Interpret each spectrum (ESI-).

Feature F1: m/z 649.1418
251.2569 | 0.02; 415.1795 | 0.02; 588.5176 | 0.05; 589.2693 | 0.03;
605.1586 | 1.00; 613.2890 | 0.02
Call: Candidate ion formulas, none certain: C21H35N2O17P2- (score 0.24, explains 46%). RT 72.2 min. Collision energy 35.

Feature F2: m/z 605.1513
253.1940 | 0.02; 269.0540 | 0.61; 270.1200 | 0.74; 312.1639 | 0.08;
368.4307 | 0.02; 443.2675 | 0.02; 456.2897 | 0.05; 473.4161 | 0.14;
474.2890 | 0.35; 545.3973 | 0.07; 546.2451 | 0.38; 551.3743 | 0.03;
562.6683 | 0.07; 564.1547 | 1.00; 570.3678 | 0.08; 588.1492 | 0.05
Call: Tentative composition C28H29O15-. This scan alone may not settle the call. Some main peaks are unassigned, so the spectrum may be mixed. RT 72.3 min. Collision energy 35.

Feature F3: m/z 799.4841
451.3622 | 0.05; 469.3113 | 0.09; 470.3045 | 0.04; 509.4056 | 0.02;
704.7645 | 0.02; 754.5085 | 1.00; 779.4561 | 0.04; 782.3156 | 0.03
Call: Tentative composition C42H71O14-. This scan alone may not settle the call. Some main peaks are unassigned, so the spectrum may be mixed. RT 72.8 min. Collision energy 35.

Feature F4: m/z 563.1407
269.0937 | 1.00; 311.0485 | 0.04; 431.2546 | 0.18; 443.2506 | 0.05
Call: Tentative composition C26H27O14-. This scan alone may not settle the call. Some main peaks are unassigned, so the spectrum may be mixed. RT 72.5 min. Collision energy 35.

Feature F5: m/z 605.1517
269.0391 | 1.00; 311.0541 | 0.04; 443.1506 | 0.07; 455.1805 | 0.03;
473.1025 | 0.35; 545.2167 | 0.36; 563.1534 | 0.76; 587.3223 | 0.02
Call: Tentative composition C28H29O15-. This scan alone may not settle the call. Some main peaks are unassigned, so the spectrum may be mixed. RT 72.2 min. Collision energy 35.

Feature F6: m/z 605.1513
269.0656 | 1.00 C12H13O7-; 311.1567 | 0.06; 443.2278 | 0.05; 455.2083 | 0.03;
473.1439 | 0.39 C24H25O10-; 545.1052 | 0.29; 563.1630 | 0.70
Call: Tentative composition C28H29O15-. Estimated probability 0.78. RT 72.8 min. Collision energy 35.

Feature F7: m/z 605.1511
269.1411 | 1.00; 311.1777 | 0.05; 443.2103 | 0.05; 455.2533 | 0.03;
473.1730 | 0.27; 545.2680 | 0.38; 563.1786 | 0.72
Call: Tentative composition C28H29O15-. This scan alone may not settle the call. Some main peaks are unassigned, so the spectrum may be mixed. RT 72.8 min. Collision energy 35.

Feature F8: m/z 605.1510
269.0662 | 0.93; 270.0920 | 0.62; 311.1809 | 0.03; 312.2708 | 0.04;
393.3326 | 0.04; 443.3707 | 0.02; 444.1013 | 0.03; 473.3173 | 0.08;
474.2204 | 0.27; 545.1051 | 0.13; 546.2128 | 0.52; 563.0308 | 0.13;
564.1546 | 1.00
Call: Tentative composition C28H29O15-. This scan alone may not settle the call. Some main peaks are unassigned, so the spectrum may be mixed. RT 72.5 min. Collision energy 35.

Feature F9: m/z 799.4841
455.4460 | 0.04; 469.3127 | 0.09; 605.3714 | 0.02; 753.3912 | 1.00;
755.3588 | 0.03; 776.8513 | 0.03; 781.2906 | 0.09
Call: Tentative composition C42H71O14-. Some main peaks are unassigned, so the spectrum may be mixed. RT 72.6 min. Collision energy 35.

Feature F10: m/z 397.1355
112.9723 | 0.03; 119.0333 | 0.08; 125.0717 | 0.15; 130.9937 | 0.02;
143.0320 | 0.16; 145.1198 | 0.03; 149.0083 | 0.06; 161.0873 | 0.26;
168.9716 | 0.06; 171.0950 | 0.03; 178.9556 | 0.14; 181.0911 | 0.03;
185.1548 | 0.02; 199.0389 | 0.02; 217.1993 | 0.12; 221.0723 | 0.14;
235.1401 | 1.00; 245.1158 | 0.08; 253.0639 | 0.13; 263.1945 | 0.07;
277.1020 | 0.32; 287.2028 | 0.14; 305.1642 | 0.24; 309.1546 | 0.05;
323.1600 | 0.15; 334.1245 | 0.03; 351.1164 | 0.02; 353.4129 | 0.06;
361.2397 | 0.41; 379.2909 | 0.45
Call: Tentative composition C15H25O12-. This scan alone may not settle the call. Some main peaks are unassigned, so the spectrum may be mixed. RT 72.1 min. Collision energy 35.

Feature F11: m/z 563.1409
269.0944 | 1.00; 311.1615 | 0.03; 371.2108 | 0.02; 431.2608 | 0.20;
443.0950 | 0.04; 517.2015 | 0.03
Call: Tentative composition C26H27O14-. This scan alone may not settle the call. Some main peaks are unassigned, so the spectrum may be mixed. RT 72.5 min. Collision energy 35.

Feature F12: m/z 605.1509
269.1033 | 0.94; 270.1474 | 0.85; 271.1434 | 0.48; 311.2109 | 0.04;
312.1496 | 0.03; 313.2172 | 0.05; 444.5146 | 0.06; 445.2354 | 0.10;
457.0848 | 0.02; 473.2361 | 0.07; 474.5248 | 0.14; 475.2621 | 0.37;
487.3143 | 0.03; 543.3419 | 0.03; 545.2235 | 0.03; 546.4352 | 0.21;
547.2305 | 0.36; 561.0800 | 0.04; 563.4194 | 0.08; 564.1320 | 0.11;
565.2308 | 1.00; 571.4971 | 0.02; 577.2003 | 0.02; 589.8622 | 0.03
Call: Tentative composition C28H29O15-. Some main peaks are unassigned, so the spectrum may be mixed. RT 73.0 min. Collision energy 35.

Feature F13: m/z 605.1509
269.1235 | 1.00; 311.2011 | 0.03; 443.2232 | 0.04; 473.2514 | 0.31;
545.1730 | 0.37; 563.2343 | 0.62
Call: Tentative composition C28H29O15-. This scan alone may not settle the call. Some main peaks are unassigned, so the spectrum may be mixed. RT 72.7 min. Collision energy 35.

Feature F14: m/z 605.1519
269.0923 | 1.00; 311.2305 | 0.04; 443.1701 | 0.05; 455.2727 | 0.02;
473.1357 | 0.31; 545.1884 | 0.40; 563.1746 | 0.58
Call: Tentative composition C28H29O15-. This scan alone may not settle the call. Some main peaks are unassigned, so the spectrum may be mixed. RT 72.2 min. Collision energy 35.

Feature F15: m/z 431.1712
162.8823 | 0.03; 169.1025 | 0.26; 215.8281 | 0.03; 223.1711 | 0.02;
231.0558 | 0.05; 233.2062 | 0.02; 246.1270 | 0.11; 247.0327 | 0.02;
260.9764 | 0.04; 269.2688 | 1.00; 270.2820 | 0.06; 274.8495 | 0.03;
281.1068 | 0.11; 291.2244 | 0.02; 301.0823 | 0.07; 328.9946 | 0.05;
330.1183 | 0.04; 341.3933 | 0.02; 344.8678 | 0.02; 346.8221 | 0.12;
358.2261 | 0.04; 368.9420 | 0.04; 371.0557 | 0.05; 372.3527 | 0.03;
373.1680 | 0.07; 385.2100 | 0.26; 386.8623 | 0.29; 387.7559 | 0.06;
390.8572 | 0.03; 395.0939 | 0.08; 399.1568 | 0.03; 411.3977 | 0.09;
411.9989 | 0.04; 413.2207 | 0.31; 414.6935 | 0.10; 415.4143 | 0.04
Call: Tentative composition C23H27O8-. Some main peaks are unassigned, so the spectrum may be mixed. RT 73.0 min. Collision energy 35.

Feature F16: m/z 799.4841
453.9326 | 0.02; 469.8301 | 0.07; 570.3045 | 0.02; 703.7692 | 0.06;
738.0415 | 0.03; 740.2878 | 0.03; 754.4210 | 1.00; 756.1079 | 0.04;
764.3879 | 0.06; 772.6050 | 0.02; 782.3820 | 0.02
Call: Tentative composition C42H71O14-. This scan alone may not settle the call. RT 72.7 min. Collision energy 35.

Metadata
Listed for the study as a whole: Petroselinum crispum, blank sample
Mass spectrometer: LTQ-FT (Thermo Fisher Scientific)
Sample: organism: Petroselinum crispum; tissue: shoot; treatment: greenhouse grown, 34S labeled
Dataset: LC-MS analysis of parsley
Repository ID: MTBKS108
